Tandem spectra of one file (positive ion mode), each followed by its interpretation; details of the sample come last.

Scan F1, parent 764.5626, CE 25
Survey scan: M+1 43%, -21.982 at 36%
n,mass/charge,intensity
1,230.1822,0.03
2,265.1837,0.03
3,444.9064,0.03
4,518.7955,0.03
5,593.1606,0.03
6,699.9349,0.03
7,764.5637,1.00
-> Best ion formula, uncertain: C42H79NNaO9+. Another ion of the same compound would help confirm this. Observed at 1059 s.

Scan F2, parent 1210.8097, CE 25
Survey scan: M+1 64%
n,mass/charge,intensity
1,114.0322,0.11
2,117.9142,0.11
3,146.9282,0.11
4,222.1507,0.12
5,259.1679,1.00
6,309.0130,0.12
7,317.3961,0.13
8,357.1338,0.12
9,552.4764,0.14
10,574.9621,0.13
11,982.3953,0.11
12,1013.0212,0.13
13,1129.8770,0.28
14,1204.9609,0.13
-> Best ion formula, uncertain: C61H109N11NaO12+. This scan alone may not settle the call. Observed at 1023 s.

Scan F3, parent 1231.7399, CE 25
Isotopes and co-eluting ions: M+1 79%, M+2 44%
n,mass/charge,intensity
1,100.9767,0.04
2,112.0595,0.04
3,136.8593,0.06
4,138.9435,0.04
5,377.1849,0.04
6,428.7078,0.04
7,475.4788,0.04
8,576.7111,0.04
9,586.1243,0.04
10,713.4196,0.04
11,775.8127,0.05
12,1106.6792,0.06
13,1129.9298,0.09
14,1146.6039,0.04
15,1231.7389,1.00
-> Best ion formula, uncertain: C61H105KN10NaO12+. Another ion of the same compound would help confirm this. Observed at 1042 s.

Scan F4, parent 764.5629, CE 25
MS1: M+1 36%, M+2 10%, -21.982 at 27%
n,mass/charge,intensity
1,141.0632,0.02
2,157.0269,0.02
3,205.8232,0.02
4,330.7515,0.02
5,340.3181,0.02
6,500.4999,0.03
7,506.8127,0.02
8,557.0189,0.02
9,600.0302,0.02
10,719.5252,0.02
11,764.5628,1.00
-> Best ion formula, uncertain: C42H79NNaO9+. Another ion of the same compound would help confirm this. Observed at 1062 s.

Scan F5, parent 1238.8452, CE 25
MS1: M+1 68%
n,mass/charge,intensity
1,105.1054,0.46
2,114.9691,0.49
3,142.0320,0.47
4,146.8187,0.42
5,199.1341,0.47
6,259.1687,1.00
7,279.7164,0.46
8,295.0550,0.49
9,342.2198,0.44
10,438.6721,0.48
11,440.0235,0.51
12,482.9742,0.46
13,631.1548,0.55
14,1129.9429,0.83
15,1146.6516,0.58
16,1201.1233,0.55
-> Best ion formula, uncertain: C63H113N11NaO12+. Some main peaks are unassigned, so the spectrum may be mixed. Observed at 1055 s.

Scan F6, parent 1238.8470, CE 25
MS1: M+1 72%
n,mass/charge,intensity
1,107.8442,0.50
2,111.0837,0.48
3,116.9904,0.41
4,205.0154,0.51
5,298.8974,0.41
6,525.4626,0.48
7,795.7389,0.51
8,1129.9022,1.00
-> Composition C63H113N11NaO12+; not identified further. This scan alone may not settle the call. Some main peaks are unassigned, so the spectrum may be mixed. Observed at 1060 s.

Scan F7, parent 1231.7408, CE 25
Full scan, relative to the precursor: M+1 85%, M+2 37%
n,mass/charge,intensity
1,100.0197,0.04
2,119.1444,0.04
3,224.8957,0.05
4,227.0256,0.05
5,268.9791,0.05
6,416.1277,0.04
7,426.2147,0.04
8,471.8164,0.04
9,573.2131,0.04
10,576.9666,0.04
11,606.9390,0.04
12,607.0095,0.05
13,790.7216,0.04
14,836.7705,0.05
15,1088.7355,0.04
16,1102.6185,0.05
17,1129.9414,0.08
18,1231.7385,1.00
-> Best ion formula, uncertain: C61H105KN10NaO12+. Another ion of the same compound would help confirm this. Observed at 1034 s.

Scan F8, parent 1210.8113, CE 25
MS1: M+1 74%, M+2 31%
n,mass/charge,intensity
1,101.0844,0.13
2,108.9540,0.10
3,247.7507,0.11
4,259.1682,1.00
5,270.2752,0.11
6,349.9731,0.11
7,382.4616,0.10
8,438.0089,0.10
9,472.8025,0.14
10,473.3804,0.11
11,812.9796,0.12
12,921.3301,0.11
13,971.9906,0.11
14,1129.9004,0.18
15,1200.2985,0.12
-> Best ion formula, uncertain: C61H109N11NaO12+. Observed at 1026 s.

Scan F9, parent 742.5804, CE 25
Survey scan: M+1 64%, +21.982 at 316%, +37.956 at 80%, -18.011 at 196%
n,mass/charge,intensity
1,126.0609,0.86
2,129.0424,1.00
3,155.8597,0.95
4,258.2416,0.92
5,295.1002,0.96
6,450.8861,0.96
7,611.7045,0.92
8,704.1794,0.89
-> Best ion formula, uncertain: C42H80NO9+. Another ion of the same compound would help confirm this. Some main peaks are unassigned, so the spectrum may be mixed. Observed at 1067 s.

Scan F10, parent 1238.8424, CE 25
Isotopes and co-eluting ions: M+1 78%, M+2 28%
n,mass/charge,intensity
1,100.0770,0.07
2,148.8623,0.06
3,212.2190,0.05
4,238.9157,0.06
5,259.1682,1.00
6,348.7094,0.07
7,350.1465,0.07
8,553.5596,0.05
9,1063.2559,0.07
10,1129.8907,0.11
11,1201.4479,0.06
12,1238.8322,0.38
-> Best ion formula, uncertain: C63H113N11NaO12+. Estimated probability 0.69. Observed at 1033 s.
Fragment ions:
  1238.8322 = precursor
  259.1682 = C17H23O2+
Chance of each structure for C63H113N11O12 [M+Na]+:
  Alisporivir, CC=CCC(C)C(O)C1C(=O)NC(CC)C(=O)N(C)C(C)C(=O)N(CC)C(C(C)C)C(=O)NC(C(C)C)C(=O)N(C)C(CC(C)C)C(=O)NC(C)C(=O)NC(C)C(=O)N(C)C(CC(C)C)C(=O)N(C)C(CC(C)C)C(=O)N(C)C(C(C)C)C(=O)N1C, p=44%
  CC=CCC(C)C(O)C1C(=O)NC(CC)C(=O)N(C)C(C)C(=O)N(C)C(CC(C)C)C(=O)NC(C(C)C)C(=O)N(C)C(CC(C)C)C(=O)NC(C)C(=O)NC(C)C(=O)N(C)C(CC(C)C)C(=O)N(C)C(CC(C)C)C(=O)N(C)C(C(C)C)C(=O)N1C, p=4%
  something else, p=52%

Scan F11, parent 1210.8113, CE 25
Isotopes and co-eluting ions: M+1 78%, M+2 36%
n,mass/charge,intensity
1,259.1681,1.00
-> Best ion formula, uncertain: C61H109N11NaO12+. This scan alone may not settle the call. Estimated probability 0.70. Observed at 1043 s.
Fragment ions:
  259.1681 = C17H23O2+
Chance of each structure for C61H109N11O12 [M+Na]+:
  Cyclosporin B, CC=CCC(C)C(O)C1C(=O)NC(C)C(=O)N(C)CC(=O)N(C)C(CC(C)C)C(=O)NC(C(C)C)C(=O)N(C)C(CC(C)C)C(=O)NC(C)C(=O)NC(C)C(=O)N(C)C(CC(C)C)C(=O)N(C)C(CC(C)C)C(=O)N(C)C(C(C)C)C(=O)N1C, p=14%
  Cyclosporin E, CC=CCC(C)C(O)C1C(=O)NC(CC)C(=O)N(C)CC(=O)N(C)C(CC(C)C)C(=O)NC(C(C)C)C(=O)N(C)C(CC(C)C)C(=O)NC(C)C(=O)NC(C)C(=O)N(C)C(CC(C)C)C(=O)N(C)C(CC(C)C)C(=O)NC(C(C)C)C(=O)N1C, p=5%
  cyclosporin A metabolite M21, CC=CCC(C)C(O)C1C(=O)NC(CC)C(=O)N(C)CC(=O)NC(CC(C)C)C(=O)NC(C(C)C)C(=O)N(C)C(CC(C)C)C(=O)NC(C)C(=O)NC(C)C(=O)N(C)C(CC(C)C)C(=O)N(C)C(CC(C)C)C(=O)N(C)C(C(C)C)C(=O)N1C, p=3%
  something else, p=78%

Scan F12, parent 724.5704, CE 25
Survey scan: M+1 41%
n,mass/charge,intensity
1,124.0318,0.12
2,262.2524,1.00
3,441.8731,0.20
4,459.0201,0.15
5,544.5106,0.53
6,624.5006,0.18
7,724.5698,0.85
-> Composition C42H78NO8+; not identified further. This scan alone may not settle the call. Observed at 1063 s.

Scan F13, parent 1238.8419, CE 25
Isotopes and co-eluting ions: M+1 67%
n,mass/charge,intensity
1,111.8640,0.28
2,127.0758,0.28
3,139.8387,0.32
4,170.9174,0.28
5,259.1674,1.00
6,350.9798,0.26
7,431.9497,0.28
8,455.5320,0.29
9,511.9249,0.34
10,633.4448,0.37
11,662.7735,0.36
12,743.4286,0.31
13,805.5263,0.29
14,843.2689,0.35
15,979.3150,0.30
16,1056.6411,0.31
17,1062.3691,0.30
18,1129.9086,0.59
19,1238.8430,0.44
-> Best ion formula, uncertain: C63H113N11NaO12+. Some main peaks are unassigned, so the spectrum may be mixed. Observed at 1052 s.

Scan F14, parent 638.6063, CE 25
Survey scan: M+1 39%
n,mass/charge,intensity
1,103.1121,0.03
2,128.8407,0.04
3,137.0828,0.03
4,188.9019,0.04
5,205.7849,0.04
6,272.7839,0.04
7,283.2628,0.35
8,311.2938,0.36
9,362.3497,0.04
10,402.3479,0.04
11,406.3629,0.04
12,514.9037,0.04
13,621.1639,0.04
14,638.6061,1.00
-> Best ion formula, uncertain: C40H80NO4+. This scan alone may not settle the call. Observed at 1021 s.

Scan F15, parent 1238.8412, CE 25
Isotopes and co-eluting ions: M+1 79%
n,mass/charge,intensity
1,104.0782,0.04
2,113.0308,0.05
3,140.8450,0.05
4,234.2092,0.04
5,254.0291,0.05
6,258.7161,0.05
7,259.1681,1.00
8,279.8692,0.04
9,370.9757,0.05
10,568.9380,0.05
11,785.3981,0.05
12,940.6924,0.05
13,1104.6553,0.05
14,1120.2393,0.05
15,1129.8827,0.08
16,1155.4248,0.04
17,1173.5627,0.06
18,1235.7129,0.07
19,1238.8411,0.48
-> Best ion formula, uncertain: C63H113N11NaO12+. This scan alone may not settle the call. Estimated probability 0.69. Observed at 1036 s.
Fragment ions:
  1238.8411 = precursor
  259.1681 = C17H23O2+
  113.0308 = C2H6N2NaO2+
Chance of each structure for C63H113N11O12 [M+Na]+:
  Alisporivir, CC=CCC(C)C(O)C1C(=O)NC(CC)C(=O)N(C)C(C)C(=O)N(CC)C(C(C)C)C(=O)NC(C(C)C)C(=O)N(C)C(CC(C)C)C(=O)NC(C)C(=O)NC(C)C(=O)N(C)C(CC(C)C)C(=O)N(C)C(CC(C)C)C(=O)N(C)C(C(C)C)C(=O)N1C, p=26%
  something else, p=74%

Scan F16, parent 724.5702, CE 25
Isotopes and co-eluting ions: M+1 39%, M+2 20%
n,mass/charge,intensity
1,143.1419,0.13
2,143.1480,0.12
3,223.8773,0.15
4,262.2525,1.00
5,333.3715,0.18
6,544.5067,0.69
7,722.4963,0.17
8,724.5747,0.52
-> Neutral losses: C6H12O6 to 544.5067. Observed at 1069 s.

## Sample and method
Sample origin: Hevea guianensis
MS platform: Thermo LTQ XL
Method: positive mode, reversed phase C18
Material: latex
Sample: chromatography: Reversed phase; CERI L-column3 C18 Metal-Free column (100 x 2mm, 2µm)
Data set: Comprehensive lipidomic analysis of six Hevea species and varieties related to latex biosynthesis
Accession: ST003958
